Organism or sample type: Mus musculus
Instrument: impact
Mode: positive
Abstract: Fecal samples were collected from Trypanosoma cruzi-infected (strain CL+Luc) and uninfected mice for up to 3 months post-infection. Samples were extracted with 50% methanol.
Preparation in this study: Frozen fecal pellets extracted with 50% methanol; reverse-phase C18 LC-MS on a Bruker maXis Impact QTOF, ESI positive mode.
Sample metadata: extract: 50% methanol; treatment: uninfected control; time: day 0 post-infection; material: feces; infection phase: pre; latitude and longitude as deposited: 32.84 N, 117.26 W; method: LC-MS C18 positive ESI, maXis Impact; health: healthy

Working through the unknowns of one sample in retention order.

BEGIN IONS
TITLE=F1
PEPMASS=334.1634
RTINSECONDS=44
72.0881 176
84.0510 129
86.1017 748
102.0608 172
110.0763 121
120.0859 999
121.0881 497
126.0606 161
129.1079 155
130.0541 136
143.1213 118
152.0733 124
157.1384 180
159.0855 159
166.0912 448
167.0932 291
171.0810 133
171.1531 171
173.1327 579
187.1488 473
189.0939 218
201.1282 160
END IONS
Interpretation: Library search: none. No confident formula.

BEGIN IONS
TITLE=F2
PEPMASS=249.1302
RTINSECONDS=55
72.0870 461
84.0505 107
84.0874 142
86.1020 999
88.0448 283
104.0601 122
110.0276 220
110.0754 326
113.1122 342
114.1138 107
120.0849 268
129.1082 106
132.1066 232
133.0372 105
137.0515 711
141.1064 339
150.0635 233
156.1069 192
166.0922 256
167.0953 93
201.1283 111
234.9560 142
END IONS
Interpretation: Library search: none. No confident formula. Losses from the precursor: CH4S to 201.1283.

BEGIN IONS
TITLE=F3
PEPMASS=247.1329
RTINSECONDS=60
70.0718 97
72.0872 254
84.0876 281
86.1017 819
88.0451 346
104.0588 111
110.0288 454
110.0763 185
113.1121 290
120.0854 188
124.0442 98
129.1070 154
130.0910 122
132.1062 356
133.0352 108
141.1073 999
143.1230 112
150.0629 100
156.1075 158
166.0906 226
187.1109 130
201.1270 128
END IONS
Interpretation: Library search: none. No confident formula. Losses from the precursor: CH2O2 to 201.1270, C2H4O2 to 187.1109.

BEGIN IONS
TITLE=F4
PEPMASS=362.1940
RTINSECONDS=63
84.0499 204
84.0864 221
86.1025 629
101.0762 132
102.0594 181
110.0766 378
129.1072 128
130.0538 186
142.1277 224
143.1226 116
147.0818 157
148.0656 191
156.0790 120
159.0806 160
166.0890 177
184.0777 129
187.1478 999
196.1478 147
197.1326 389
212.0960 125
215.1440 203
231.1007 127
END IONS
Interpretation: Ion formula C15H28N3O7+; adduct and structure open. This scan alone may not settle the call.

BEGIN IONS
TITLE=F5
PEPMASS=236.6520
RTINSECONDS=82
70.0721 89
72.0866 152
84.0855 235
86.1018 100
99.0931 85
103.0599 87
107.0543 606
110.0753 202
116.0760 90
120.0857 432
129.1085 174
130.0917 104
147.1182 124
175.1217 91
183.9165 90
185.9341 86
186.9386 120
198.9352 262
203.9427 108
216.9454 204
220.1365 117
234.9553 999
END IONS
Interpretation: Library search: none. No confident formula.

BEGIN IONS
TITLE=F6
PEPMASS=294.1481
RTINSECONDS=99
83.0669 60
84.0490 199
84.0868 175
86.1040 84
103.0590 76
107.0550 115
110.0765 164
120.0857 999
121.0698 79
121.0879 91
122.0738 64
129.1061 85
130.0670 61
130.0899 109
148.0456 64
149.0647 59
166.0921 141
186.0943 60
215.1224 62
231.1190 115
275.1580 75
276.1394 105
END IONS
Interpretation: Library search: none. No confident formula. Losses from the precursor: H2O to 276.1394.

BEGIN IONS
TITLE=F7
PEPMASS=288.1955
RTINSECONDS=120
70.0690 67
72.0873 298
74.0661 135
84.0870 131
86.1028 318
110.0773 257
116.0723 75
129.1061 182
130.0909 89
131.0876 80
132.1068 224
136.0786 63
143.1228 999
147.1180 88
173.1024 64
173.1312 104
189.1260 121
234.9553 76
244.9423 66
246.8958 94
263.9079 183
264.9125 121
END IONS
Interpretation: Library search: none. No confident formula.

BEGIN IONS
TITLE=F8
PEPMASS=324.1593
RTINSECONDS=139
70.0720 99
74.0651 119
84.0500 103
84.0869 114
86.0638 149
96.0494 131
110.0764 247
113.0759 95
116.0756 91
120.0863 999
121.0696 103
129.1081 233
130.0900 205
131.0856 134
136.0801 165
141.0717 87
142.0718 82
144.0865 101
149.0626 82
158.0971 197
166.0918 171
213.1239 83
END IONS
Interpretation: Ion formula C15H22N3O5+; adduct and structure open. This scan alone may not settle the call. Some main peaks are unassigned, so the spectrum may be mixed.

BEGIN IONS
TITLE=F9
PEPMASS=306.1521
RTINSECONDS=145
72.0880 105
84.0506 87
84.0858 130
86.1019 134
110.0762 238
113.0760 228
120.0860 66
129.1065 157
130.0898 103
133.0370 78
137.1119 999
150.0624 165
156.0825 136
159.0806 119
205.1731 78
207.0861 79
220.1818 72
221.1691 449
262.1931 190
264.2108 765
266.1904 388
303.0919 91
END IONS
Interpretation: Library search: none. No confident formula.

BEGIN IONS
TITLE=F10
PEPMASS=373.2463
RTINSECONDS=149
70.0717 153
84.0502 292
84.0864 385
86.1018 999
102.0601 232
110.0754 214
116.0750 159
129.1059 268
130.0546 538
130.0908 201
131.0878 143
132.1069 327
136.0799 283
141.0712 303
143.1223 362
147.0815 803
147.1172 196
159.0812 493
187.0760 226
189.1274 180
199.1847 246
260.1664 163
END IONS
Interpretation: Ion formula C17H33N4O5+; adduct and structure open. Some main peaks are unassigned, so the spectrum may be mixed.

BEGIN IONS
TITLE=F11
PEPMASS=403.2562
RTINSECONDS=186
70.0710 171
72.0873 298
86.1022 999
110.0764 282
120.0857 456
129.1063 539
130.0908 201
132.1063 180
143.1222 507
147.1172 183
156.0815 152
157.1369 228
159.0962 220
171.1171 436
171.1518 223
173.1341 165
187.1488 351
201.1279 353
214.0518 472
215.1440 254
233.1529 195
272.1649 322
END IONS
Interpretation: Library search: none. No confident formula.

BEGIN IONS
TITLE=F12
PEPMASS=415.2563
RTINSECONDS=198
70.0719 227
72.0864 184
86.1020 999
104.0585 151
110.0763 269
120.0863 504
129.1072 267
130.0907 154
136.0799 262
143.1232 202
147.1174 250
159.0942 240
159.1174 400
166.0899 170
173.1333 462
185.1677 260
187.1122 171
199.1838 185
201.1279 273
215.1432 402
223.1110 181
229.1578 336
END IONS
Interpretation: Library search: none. No confident formula.

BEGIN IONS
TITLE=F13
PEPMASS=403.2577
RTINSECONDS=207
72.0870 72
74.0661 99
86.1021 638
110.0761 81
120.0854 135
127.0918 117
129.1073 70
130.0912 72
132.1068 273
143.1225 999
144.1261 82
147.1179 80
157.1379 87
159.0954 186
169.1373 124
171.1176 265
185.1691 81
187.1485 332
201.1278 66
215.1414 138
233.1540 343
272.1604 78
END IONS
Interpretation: Tentative composition C18H35N4O6+. This scan alone may not settle the call. Some main peaks are unassigned, so the spectrum may be mixed.

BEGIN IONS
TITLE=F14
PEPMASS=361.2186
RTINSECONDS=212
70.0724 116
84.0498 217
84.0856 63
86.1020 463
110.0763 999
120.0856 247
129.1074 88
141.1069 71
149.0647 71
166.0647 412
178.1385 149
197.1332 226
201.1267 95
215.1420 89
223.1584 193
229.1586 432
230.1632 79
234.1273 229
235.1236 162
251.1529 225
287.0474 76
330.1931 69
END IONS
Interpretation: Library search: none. No confident formula.

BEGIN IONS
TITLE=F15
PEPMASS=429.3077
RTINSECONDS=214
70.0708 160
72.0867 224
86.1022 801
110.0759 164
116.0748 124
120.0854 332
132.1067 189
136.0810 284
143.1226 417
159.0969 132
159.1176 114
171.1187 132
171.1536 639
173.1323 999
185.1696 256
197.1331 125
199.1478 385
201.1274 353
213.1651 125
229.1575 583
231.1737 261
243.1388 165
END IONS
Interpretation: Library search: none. No confident formula.
